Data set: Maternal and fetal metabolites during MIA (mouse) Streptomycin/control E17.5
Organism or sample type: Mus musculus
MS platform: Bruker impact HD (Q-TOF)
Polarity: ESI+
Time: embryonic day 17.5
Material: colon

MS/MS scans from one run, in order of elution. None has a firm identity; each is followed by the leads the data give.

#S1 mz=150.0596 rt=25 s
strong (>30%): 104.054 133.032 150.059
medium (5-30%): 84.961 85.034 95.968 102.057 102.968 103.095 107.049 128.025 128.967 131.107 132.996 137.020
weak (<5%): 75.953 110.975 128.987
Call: [M+H]+ of C5H11NO2S, probably Methionine, CSCCC(N)C(=O)O. A better scan would help confirm this. Estimated probability 0.74.
Possible structures for C5H11NO2S [M+H]+ (probability): Methionine, CSCCC(N)C(=O)O 0.74; something else 0.26
Peak formulas, by exact mass: 102.057 = C4H8NO2+ (loss of CH4S); 104.054 = C4H10NS+ (loss of CH2O2); 133.032 = C5H9O2S+ (loss of NH3); 150.059 = precursor

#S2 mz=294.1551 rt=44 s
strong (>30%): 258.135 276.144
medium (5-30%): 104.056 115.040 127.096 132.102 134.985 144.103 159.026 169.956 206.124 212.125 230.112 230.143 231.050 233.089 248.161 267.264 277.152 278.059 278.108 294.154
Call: Ion C12H24NO7+, likely [M+H]+ of C12H23NO7; structure open. Estimated probability 0.79.
Peak formulas, by exact mass: 115.040 = C5H7O3+ (loss of C7H17NO4); 132.102 = C6H14NO2+ (loss of C6H10O5); 144.103 = C7H14NO2+ (loss of C5H10O5); 258.135 = C12H20NO5+ (loss of 2 H2O); 276.144 = C12H22NO6+ (loss of H2O); 294.154 = precursor

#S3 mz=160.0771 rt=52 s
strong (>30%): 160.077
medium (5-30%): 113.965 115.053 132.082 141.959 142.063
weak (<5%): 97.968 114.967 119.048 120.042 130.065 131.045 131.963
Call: Neutral losses: CO to 132.082. Fragments with one fitting formula: 132.082 C9H10N+.

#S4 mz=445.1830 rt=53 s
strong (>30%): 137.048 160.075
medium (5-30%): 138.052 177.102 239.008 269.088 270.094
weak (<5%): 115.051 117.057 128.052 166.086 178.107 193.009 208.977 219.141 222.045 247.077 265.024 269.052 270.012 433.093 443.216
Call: Formula candidates: C19H29N2O10+ (score 0.19, explains 84%).

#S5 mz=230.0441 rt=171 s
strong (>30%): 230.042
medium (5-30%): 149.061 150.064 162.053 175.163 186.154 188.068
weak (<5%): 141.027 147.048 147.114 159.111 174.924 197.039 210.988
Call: The ion is C10H9NNaO4+. Another ion of the same compound would help confirm this.

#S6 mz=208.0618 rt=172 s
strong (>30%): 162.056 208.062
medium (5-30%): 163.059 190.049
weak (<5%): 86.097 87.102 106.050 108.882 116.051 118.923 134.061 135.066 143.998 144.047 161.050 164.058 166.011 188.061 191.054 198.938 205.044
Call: Best ion formula, uncertain: C10H10NO4+. A better scan would help confirm this. Estimated probability 0.67.
Peak formulas, by exact mass: 162.056 = C9H8NO2+ (loss of CH2O2); 208.062 = precursor

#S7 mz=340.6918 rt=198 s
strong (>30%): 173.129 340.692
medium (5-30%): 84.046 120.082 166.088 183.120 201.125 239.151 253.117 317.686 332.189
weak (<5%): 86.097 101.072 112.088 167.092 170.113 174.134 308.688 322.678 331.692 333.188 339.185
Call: Fragments with one fitting formula: 120.082 C8H10N+, 101.072 C4H9N2O+, 86.097 C5H12N+, 84.046 C4H6NO+.

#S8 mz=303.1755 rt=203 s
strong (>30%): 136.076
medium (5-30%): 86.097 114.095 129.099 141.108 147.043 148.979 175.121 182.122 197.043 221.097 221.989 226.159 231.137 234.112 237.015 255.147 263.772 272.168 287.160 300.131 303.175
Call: Fragments with one fitting formula: 86.097 C5H12N+.

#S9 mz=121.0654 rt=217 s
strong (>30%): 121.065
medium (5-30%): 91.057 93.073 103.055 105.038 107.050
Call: The ion is C8H9O+.

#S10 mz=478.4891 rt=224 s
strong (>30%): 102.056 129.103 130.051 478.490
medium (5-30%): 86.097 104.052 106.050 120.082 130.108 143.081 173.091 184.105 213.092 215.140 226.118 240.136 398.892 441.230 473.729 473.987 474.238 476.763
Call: Fragments with one fitting formula: 130.051 C5H8NO3+, 120.082 C8H10N+, 106.050 C3H8NO3+, 102.056 C4H8NO2+, 86.097 C5H12N+.

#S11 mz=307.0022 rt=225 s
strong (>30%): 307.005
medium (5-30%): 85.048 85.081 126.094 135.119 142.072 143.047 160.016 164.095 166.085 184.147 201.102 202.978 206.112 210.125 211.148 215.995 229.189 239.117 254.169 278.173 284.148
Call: The ion is C10H9ClN4NaO2S+. Another ion of the same compound would help confirm this.

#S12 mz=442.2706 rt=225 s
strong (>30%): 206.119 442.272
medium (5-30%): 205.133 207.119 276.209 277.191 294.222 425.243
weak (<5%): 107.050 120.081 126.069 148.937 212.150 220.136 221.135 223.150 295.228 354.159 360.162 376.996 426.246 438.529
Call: Ion C25H36N3O4+, likely [M+H]+ of C25H35N3O4; structure open. Class: Phenols. Estimated probability 0.84.
Possible structures for C25H35N3O4 [M+H]+ (probability): NCCCCN(CCCNC(=O)CCc1ccc(O)cc1)C(=O)CCc1ccc(O)cc1 (in silico) 0.11; O=C(CCc1ccc(O)cc1)NCCCCNCCCNC(=O)CCc1ccc(O)cc1 (in silico) 0.05; something else 0.84
Peak formulas, by exact mass: 107.050 = C7H7O+; 120.081 = C8H10N+; 206.119 = C12H16NO2+; 220.136 = C13H18NO2+; 221.135 = C17H17+; 223.150 = C17H19+; 276.209 = C16H26N3O+ (loss of C9H10O3); 277.191 = C16H25N2O2+ (loss of C9H11NO2); 294.222 = C21H28N+ (loss of C4H8N2O4); 425.243 = C25H33N2O4+ (loss of NH3); 442.272 = precursor

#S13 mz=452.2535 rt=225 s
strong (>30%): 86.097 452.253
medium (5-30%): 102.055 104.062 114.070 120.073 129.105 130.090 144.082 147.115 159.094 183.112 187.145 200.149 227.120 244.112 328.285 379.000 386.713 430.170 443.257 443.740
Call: Fragments with one fitting formula: 144.082 C10H10N+, 102.055 C4H8NO2+, 86.097 C5H12N+.

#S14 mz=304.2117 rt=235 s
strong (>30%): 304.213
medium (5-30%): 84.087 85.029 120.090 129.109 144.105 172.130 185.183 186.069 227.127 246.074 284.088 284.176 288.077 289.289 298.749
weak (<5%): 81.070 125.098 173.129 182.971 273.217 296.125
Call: The ion is C15H30NO5+. A better scan would help confirm this.

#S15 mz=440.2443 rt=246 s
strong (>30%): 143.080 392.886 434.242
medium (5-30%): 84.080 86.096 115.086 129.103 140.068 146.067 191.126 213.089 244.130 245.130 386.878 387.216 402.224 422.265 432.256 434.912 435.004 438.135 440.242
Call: Fragments with one fitting formula: 115.086 C5H11N2O+, 86.096 C5H12N+, 84.080 C5H10N+.

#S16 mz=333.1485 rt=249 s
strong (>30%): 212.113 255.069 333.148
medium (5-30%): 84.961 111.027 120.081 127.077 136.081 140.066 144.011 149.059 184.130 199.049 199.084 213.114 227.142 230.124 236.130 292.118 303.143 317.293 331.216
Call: Formula candidates: C14H25N2O5S+ (score 0.25, explains 67%).

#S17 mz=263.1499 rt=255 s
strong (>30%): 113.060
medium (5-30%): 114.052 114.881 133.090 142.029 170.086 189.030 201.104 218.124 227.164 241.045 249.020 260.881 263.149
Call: Formula candidates: C13H19N4O2+ (score 0.16, explains 50%).

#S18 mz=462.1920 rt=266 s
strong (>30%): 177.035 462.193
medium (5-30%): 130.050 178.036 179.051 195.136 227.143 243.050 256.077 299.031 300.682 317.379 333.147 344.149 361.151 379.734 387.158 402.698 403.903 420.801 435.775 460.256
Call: Not annotated.

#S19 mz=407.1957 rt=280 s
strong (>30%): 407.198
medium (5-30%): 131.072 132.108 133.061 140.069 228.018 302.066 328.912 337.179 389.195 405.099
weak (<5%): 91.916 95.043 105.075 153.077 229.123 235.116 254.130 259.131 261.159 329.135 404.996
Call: Best ion formula, uncertain: C22H28N2NaO4+. Another ion of the same compound would help confirm this.

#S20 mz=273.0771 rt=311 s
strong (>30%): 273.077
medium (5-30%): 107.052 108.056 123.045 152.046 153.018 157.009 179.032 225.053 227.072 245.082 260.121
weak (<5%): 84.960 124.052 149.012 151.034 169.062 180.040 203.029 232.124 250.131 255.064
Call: Ion C15H13O5+, likely [M+H]+ of C15H12O5; structure open.

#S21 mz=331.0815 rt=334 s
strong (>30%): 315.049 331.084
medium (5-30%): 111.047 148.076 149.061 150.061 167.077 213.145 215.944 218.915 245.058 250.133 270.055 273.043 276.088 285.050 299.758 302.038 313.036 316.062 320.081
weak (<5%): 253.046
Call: The ion is C17H15O7+.

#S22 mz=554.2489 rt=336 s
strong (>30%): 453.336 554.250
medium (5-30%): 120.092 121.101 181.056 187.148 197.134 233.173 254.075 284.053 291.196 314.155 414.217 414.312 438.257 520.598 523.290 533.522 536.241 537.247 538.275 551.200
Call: Neutral losses: H2O to 536.241.
